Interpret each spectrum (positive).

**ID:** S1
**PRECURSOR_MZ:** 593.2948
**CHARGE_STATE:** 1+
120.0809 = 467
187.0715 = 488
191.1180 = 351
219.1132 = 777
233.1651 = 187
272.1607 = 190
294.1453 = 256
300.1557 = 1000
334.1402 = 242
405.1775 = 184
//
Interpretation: Low-mass fragments fit 120.0809 C8H10N+. Elutes at 2.7 min.

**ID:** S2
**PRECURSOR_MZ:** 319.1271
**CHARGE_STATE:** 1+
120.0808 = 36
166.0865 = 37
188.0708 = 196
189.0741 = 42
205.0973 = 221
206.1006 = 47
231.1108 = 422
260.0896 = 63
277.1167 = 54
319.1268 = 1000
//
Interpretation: C14H20N2NaO5+; most likely C14H20N2O5 as [M+Na]+. No structure assigned. Confidence 0.84. Elutes at 2.7 min.
Peaks: 120.0808 = C8H10N+; 166.0865 = C9H12NO2+; 188.0708 = C11H10NO2+; 205.0973 = C11H13N2O2+; 231.1108 = C11H16N2NaO2+ loss of C3H4O3; 260.0896 = C12H15NNaO4+ loss of C2H5NO; 277.1167 = C12H18N2NaO4+ loss of C2H2O; 319.1268 = C14H20N2NaO5+ (precursor)

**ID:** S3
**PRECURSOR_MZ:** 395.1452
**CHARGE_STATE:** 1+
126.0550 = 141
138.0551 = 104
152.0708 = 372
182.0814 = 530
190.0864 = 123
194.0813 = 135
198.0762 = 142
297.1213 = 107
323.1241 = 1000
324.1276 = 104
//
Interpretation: Ion formula probably C18H23N2O8+. Confidence 0.81. Elutes at 2.7 min.
Peaks: 126.0550 = C6H8NO2+; 138.0551 = C7H8NO2+; 152.0708 = C8H10NO2+; 182.0814 = C9H12NO3+; 190.0864 = C11H12NO2+; 194.0813 = C10H12NO3+; 198.0762 = C9H12NO4+; 297.1213 = C14H19NO6+•; 323.1241 = C15H19N2O6+ loss of C3H4O2

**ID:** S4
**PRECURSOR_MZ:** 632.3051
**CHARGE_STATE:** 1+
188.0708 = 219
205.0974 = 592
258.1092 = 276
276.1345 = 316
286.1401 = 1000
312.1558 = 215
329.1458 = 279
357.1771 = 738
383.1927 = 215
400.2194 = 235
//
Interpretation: Ion formula probably C29H42N7O9+. Confidence 0.81. Elutes at 2.8 min.
Peaks: 188.0708 = C11H10NO2+; 205.0974 = C11H13N2O2+; 276.1345 = C14H18N3O3+; 286.1401 = C12H20N3O5+; 329.1458 = C13H21N4O6+; 357.1771 = C15H25N4O6+; 383.1927 = C17H27N4O6+; 400.2194 = C17H30N5O6+

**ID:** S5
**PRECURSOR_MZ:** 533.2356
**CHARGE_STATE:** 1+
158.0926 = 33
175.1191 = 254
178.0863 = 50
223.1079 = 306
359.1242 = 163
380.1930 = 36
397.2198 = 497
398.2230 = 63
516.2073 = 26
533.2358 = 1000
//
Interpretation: Ion formula probably C24H33N6O8+. Confidence 0.65. Elutes at 2.9 min.
Peaks: 158.0926 = C6H12N3O2+; 175.1191 = C6H15N4O2+; 178.0863 = C10H12NO2+; 223.1079 = C11H15N2O3+; 359.1242 = C18H19N2O6+; 380.1930 = C17H26N5O5+; 397.2198 = C17H29N6O5+; 516.2073 = C24H30N5O8+ loss of NH3; 533.2358 = C24H33N6O8+ (precursor)

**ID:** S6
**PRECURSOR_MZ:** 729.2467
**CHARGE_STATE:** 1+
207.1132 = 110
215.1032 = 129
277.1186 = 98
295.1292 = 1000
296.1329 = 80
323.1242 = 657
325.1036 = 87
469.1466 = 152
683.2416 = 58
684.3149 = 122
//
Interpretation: Formula candidates: C30H41N4O17+, score 0.64. Top candidate: [M+H]+ of C30H40N4O17. Under C30H41N4O17+: peaks explained: 683.2416 C29H39N4O15+, 469.1466 C20H25N2O11+, 325.1036 C14H17N2O7+, 323.1242 C15H19N2O6+, 295.1292 C14H19N2O5+, 277.1186 C14H17N2O4+, 215.1032 C9H15N2O4+, 207.1132 C11H15N2O2+. Elutes at 2.9 min.

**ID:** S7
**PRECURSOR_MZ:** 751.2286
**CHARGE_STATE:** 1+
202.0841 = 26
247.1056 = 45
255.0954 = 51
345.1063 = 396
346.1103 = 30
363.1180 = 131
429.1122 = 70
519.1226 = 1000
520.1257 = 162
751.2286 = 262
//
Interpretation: Formula candidates: C25H44N4O20P+, score 0.38. Elutes at 2.9 min.

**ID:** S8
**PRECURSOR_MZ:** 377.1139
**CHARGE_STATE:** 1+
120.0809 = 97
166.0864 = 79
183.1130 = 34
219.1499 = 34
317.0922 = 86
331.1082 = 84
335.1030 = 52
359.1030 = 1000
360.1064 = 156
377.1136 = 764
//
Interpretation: Losses from the precursor: H2O to 359.1030. Formula candidates: C16H22N2NaO5S+, score 0.51. Top candidate: [M+Na]+ of C16H22N2O5S. Under C16H22N2NaO5S+: assigned ions: 359.1030 C16H20N2NaO4S+, 335.1030 C14H20N2NaO4S+, 331.1082 C15H20N2NaO3S+, 317.0922 C14H18N2NaO3S+, 166.0864 C9H12NO2+, 120.0809 C8H10N+. Elutes at 3.2 min.

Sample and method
Organism: Herbiconiux sp. YR403
Instrument: Q Exactive
Study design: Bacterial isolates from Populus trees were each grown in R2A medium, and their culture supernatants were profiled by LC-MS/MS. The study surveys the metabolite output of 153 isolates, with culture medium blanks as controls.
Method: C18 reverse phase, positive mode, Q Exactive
Strain: Herbiconiux sp. YR403
Extract: methanol-water (1:1)
Material: culture supernatant
Medium: R2A
Dataset: Populus trees 153 microbial isolates
Repository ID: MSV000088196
